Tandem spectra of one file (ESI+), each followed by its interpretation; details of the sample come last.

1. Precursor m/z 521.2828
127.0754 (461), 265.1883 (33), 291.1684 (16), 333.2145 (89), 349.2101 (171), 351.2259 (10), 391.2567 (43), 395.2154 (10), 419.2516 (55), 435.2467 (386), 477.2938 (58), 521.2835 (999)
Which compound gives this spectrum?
Tentatively C=C(C)C(=O)OCC(C)OC(=O)NCC(C)(C)CC(C)CCNC(=O)OCC(C)OC(=O)C(=C)C or a related isomer (C25H42N2O8, [M+Na]+). Estimated probability 0.50. RT 5.2 min.
Annotated peaks: 521.2835 C25H42N2NaO8+ (precursor) | 477.2938 C24H42N2NaO6+ loss of CO2 | 435.2467 C21H36N2NaO6+ loss of C4H6O2 | 419.2516 C21H36N2NaO5+ loss of C4H6O3 | 391.2567 C20H36N2NaO4+ loss of C5H6O4 | 349.2101 C17H30N2NaO4+ loss of C8H12O4 | 333.2145 C17H30N2NaO3+ loss of C8H12O5 | 265.1883 C13H26N2NaO2+ | 127.0754 C7H11O2+

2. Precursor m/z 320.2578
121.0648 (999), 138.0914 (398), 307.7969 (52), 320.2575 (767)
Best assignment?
Tentatively N-[2-(4-hydroxyphenyl)ethyl]dodecanamide, CCCCCCCCCCCC(=O)NCCc1ccc(O)cc1 or a related isomer (C20H33NO2, [M+H]+). Estimated probability 0.64. RT 5.3 min.
Annotated peaks: 320.2575 C20H34NO2+ (precursor) | 138.0914 C8H12NO+ loss of C12H22O | 121.0648 C8H9O+ loss of C12H25NO
Possible structures for C20H33NO2 [M+H]+ (probability): N-[2-(4-hydroxyphenyl)ethyl]dodecanamide, CCCCCCCCCCCC(=O)NCCc1ccc(O)cc1 (0.28) | N-[(3-methoxyphenyl)methyl]dodecanamide, CCCCCCCCCCCC(=O)NCc1cccc(OC)c1 (0.09) | CCC(C)CCCCCCCC(=O)NCc1cccc(OC)c1 (in silico) (0.03) | none of these (0.60)

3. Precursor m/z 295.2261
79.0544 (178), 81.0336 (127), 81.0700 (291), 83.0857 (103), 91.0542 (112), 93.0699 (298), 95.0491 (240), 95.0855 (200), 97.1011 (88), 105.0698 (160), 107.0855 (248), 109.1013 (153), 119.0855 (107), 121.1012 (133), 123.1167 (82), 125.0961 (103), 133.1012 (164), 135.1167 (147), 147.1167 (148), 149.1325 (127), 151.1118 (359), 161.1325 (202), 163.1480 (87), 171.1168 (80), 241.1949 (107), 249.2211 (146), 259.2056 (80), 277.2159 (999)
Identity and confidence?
Tentatively the lipid FA 18:3;O (C18H30O3, [M+H]+). Estimated probability 0.55. RT 5.4 min.
Annotated peaks: 277.2159 C18H29O2+ loss of H2O | 259.2056 C18H27O+ loss of 2 H2O | 249.2211 C17H29O+ loss of CH2O2 | 241.1949 C18H25+ loss of 3 H2O | 163.1480 C12H19+ loss of C6H12O3 | 161.1325 C12H17+ loss of C6H14O3 | 151.1118 C10H15O+ loss of C8H16O2 | 149.1325 C11H17+ loss of C7H14O3 | 147.1167 C11H15+ loss of C7H16O3 | 135.1167 C10H15+ loss of C8H16O3 | 133.1012 C10H13+ loss of C8H18O3 | 125.0961 C8H13O+ loss of C10H18O2 | 123.1167 C9H15+ loss of C9H16O3 | 121.1012 C9H13+ loss of C9H18O3 | 119.0855 C9H11+ loss of C9H20O3 | 109.1013 C8H13+ loss of C10H18O3 | 107.0855 C8H11+ loss of C10H20O3 | 105.0698 C8H9+ loss of C10H22O3 | 97.1011 C7H13+ loss of C11H18O3 | 95.0855 C7H11+ | 95.0491 C6H7O+ | 93.0699 C7H9+ | 91.0542 C7H7+ | 83.0857 C6H11+ | 81.0700 C6H9+ | 81.0336 C5H5O+ | 79.0544 C6H7+

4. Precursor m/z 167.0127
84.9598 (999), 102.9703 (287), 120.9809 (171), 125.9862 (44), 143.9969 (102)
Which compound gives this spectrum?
Likely inorganic or metal-containing ion. Estimated probability 0.80. RT 5.4 min.

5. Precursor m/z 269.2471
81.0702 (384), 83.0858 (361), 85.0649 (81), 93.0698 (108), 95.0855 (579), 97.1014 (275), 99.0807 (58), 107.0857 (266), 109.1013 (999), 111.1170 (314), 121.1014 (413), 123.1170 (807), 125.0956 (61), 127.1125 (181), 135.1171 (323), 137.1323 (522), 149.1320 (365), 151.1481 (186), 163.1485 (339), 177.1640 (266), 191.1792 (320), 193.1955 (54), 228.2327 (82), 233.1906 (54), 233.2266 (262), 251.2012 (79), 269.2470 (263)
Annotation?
Ion C17H33O2+, likely [M+H]+ of C17H32O2; structure open. Estimated probability 0.83. RT 5.4 min.
Annotated peaks: 269.2470 C17H33O2+ (precursor) | 233.2266 C17H29+ loss of 2 H2O | 193.1955 C14H25+ loss of C3H8O2 | 191.1792 C14H23+ loss of C3H10O2 | 151.1481 C11H19+ loss of C6H14O2 | 137.1323 C10H17+ loss of C7H16O2 | 135.1171 C10H15+ loss of C7H18O2 | 127.1125 C8H15O+ loss of C9H18O | 125.0956 C8H13O+ loss of C9H20O | 123.1170 C9H15+ loss of C8H18O2 | 121.1014 C9H13+ loss of C8H20O2 | 111.1170 C8H15+ loss of C9H18O2 | 109.1013 C8H13+ loss of C9H20O2 | 107.0857 C8H11+ loss of C9H22O2 | 99.0807 C6H11O+ loss of C11H22O | 97.1014 C7H13+ loss of C10H20O2 | 95.0855 C7H11+ loss of C10H22O2 | 93.0698 C7H9+ loss of C10H24O2 | 85.0649 C5H9O+ loss of C12H24O | 83.0858 C6H11+ loss of C11H22O2 | 81.0702 C6H9+ loss of C11H24O2

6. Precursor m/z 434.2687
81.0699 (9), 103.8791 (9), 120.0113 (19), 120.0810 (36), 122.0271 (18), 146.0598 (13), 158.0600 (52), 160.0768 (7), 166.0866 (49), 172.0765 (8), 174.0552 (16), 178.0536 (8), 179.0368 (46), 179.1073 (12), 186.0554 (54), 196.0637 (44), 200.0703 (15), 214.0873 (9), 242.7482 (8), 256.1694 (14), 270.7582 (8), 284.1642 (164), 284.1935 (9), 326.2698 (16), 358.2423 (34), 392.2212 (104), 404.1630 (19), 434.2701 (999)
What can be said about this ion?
Ion formula probably C28H36NO3+. Estimated probability 0.74. RT 5.4 min.
Annotated peaks: 434.2701 C28H36NO3+ (precursor) | 392.2212 C25H30NO3+ loss of C3H6 | 284.1642 C18H22NO2+ loss of C10H14O | 256.1694 C17H22NO+ loss of C11H14O2 | 214.0873 C13H12NO2+ | 200.0703 C12H10NO2+ | 186.0554 C11H8NO2+ | 179.1073 C11H15O2+ | 174.0552 C10H8NO2+ | 172.0765 C11H10NO+ | 166.0866 C9H12NO2+ | 158.0600 C10H8NO+ | 146.0598 C9H8NO+ | 120.0810 C8H10N+ | 81.0699 C6H9+

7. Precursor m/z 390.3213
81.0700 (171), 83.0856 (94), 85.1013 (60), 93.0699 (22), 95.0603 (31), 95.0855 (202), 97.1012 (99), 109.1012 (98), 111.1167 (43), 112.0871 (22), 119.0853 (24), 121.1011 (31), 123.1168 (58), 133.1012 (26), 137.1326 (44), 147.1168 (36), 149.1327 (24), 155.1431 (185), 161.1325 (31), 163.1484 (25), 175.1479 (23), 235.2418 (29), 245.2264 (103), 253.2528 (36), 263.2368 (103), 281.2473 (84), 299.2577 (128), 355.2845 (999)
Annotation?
Likely the lipid MG 18:1;O (C21H40O5, [M+NH4]+). Estimated probability 0.74. RT 5.5 min.
Annotated peaks: 355.2845 C21H39O4+ loss of H2O + NH3 | 299.2577 C18H35O3+ loss of C3H9NO2 | 281.2473 C18H33O2+ loss of C3H11NO3 | 263.2368 C18H31O+ loss of C3H13NO4 | 245.2264 C18H29+ loss of C3H15NO5 | 155.1431 C10H19O+ | 137.1326 C10H17+ | 123.1168 C9H15+ | 111.1167 C8H15+ | 109.1012 C8H13+ | 97.1012 C7H13+ | 95.0855 C7H11+ | 85.1013 C6H13+ | 83.0856 C6H11+ | 81.0700 C6H9+

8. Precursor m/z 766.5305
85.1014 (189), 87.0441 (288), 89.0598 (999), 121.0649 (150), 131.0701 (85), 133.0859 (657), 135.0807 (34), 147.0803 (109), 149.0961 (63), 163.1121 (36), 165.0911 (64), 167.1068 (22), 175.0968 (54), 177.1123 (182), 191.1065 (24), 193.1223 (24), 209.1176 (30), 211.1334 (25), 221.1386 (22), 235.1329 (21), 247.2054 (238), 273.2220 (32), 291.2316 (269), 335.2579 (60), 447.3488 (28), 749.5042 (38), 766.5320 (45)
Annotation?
Tentatively CCCCCCCCCc1ccc(OCCOCCOCCOCCOCCOCCOCCOCCOCCOCCOCCOCCO)cc1 or a related isomer (C39H72O13, [M+NH4]+). Estimated probability 0.52. RT 5.5 min.
Annotated peaks: 766.5320 C39H76NO13+ (precursor) | 335.2579 C21H35O3+ | 291.2316 C19H31O2+ | 247.2054 C17H27O+ | 177.1123 C8H17O4+ | 175.0968 C8H15O4+ | 165.0911 C10H13O2+ | 149.0961 C10H13O+ | 147.0803 C10H11O+ | 133.0859 C6H13O3+ | 131.0701 C6H11O3+ | 121.0649 C8H9O+ | 89.0598 C4H9O2+ | 87.0441 C4H7O2+ | 85.1014 C6H13+
Possible structures for C39H72O13 [M+NH4]+ (probability): CCCCCCCCCc1ccc(OCCOCCOCCOCCOCCOCCOCCOCCOCCOCCOCCOCCO)cc1 (0.33) | CCCCCCC(C)(C)c1ccc(OCCOCCOCCOCCOCCOCCOCCOCCOCCOCCOCCOCCO)cc1 (0.04) | none of these (0.63)

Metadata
Species: Homo sapiens
Mass spectrometer: Q Exactive
Study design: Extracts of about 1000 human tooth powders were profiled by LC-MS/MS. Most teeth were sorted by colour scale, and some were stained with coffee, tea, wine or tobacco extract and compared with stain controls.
Extract: methanol-water (1:1)
Clinical group: no disease reported
Material: tooth powder
Method: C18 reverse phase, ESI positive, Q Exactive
Dataset: phase2 1000 teeth
